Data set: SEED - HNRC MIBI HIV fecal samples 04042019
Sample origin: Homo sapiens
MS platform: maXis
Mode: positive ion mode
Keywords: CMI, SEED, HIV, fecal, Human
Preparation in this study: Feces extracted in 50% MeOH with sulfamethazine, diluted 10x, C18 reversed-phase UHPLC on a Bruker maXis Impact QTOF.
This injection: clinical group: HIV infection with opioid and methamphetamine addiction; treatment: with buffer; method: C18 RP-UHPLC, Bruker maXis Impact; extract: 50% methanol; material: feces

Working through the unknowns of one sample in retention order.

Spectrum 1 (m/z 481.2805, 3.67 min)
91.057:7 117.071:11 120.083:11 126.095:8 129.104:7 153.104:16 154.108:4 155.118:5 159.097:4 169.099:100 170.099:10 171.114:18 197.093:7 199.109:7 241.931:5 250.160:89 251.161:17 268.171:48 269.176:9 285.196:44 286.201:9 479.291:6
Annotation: Fragments with one fitting formula: 170.099 C12H12N+, 129.104 C6H13N2O+. Formula: undetermined. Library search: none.

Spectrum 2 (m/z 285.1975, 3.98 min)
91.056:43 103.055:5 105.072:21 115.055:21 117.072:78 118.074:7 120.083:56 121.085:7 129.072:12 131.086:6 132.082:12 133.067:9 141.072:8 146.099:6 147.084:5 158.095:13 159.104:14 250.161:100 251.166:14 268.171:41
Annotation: [M+H]+ of C18H24N2O; best candidate, uncertain: 2,5-diamino-1,6-diphenylhexan-3-ol, NC(Cc1ccccc1)CC(O)C(N)Cc1ccccc1. Likely class: Benzene and substituted derivatives.
Annotated peaks: 91.056 = C7H7+ loss of C11H18N2O | 103.055 = C8H7+ loss of C10H18N2O | 105.072 = C8H9+ loss of C10H16N2O | 115.055 = C9H7+ loss of C9H18N2O | 117.072 = C9H9+ loss of C9H16N2O | 120.083 = C8H10N+ loss of C10H15NO | 129.072 = C10H9+ loss of C8H16N2O | 131.086 = C10H11+ loss of C8H14N2O | 132.082 = C9H10N+ loss of C9H15NO | 133.067 = C9H9O+ loss of C9H16N2 | 141.072 = C11H9+ loss of C7H16N2O | 146.099 = C10H12N+ loss of C8H13NO | 250.161 = C18H20N+ loss of H2O + NH3 | 268.171 = C18H22NO+ loss of NH3
Possible structures for C18H24N2O [M+H]+ (probability): 2,5-diamino-1,6-diphenylhexan-3-ol, NC(Cc1ccccc1)CC(O)C(N)Cc1ccccc1 63% | none of these 37%

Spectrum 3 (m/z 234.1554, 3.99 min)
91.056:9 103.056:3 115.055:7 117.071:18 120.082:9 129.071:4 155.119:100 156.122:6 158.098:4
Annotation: Formula: undetermined. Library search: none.

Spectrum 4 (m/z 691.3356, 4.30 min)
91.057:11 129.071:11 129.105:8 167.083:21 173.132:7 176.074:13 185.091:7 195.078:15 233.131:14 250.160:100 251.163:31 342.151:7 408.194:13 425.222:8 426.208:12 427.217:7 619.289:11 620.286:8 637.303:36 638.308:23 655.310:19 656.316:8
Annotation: Mass differences fit 3 H2O to 637.303. Fragments with one fitting formula: 129.071 C10H9+. Formula: undetermined. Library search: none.

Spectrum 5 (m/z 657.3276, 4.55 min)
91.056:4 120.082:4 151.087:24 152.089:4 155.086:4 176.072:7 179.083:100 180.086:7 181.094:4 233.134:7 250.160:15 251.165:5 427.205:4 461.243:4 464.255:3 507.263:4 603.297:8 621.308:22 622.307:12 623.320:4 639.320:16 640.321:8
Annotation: Ion formula probably C37H45N4O7+.
Annotated peaks: 91.056 = C7H7+ | 120.082 = C8H10N+ | 151.087 = C8H11N2O+ | 155.086 = C12H11+ | 176.072 = C10H10NO2+ | 179.083 = C9H11N2O2+ | 181.094 = C4H13N4O4+ | 233.134 = C18H17+ | 250.160 = C18H20N+ | 603.297 = C37H39N4O4+ loss of 3 H2O | 621.308 = C37H41N4O5+ loss of 2 H2O | 639.320 = C37H43N4O6+ loss of H2O

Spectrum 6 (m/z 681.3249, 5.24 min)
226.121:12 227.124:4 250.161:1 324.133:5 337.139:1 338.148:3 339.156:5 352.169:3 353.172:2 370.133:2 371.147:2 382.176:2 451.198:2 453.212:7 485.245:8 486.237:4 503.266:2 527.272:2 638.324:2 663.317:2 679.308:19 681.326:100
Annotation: Mass differences fit HNCO to 638.324. Formula: undetermined. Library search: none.

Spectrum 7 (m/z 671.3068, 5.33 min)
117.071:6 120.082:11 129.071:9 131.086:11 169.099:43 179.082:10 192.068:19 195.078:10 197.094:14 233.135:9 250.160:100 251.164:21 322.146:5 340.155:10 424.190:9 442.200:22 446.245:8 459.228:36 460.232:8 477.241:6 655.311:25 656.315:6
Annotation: Fragments with one fitting formula: 120.082 C8H10N+, 117.071 C9H9+. Candidate ion formulas, none certain: C31H47N2O14+ (score 0.11, explains 97%). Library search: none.

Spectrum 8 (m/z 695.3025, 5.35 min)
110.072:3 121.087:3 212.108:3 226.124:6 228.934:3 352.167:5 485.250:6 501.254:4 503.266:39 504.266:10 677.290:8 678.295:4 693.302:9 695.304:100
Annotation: Fragments with one fitting formula: 121.087 C5H13O3+. Candidate ion formulas, none certain: C28H47N4O16+ (score 0.11, explains 86%). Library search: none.

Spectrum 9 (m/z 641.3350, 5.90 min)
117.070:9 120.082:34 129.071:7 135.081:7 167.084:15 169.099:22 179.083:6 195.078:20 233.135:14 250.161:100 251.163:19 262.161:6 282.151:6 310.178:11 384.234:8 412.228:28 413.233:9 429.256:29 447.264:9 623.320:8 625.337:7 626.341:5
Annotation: Tentatively Cc1cccc(C)c1OCC(=O)NC(Cc1ccccc1)C(O)CC(Cc1ccccc1)NC(=O)C(C(C)C)n1ccc(=O)[nH]c1=O or a related isomer (C37H44N4O6, [M+H]+).
Annotated peaks: 117.070 = C9H9+ | 120.082 = C8H10N+ | 129.071 = C10H9+ | 135.081 = C9H11O+ | 167.084 = C8H11N2O2+ | 169.099 = C8H13N2O2+ | 179.083 = C9H11N2O2+ | 195.078 = C9H11N2O3+ | 233.135 = C18H17+ | 250.161 = C18H20N+ | 262.161 = C19H20N+ | 282.151 = C18H20NO2+ | 310.178 = C15H24N3O4+
Possible structures for C37H44N4O6 [M+H]+ (probability): Cc1cccc(C)c1OCC(=O)NC(Cc1ccccc1)C(O)CC(Cc1ccccc1)NC(=O)C(C(C)C)n1ccc(=O)[nH]c1=O 40% | none of these 60%
